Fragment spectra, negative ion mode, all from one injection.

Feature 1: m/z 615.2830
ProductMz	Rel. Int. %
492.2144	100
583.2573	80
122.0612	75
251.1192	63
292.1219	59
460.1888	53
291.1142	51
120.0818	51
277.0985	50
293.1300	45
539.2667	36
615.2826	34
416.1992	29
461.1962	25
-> Mass differences fit CH4O to 583.2573. Low-mass fragments fit 122.0612 C7H8NO-, 120.0818 C8H10N-. No formula scored well. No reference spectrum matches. Collision energy 27.5.

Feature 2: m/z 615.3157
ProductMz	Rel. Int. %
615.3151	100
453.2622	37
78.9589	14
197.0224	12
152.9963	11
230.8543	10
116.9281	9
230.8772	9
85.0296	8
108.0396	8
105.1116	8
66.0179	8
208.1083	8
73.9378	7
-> Mass differences fit C6H10O5 to 453.2622. Low-mass fragments fit 85.0296 C4H5O2-. No formula scored well. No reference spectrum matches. Collision energy 27.5.

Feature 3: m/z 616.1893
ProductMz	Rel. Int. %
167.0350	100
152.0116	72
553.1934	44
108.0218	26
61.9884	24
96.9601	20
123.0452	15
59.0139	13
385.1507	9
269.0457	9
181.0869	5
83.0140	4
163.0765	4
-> Best ion formula, uncertain: C26H34NO16-. Estimated probability 0.61. Collision energy 27.5.
Fragment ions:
  59.0139 C2H3O2-
  83.0140 C4H3O2-
  108.0218 C6H4O2-•
  123.0452 C7H7O2-
  152.0116 C7H4O4-•
  163.0765 C10H11O2-
  167.0350 C8H7O4-
  181.0869 C10H13O3-
  269.0457 C15H9O5-
  385.1507 C18H25O9-

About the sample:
Organism listed for the study: Glycine max
Acquired on: Q Exactive
Dataset: Reference metabolome of Glycine max, several tissues, redundant spectra removed
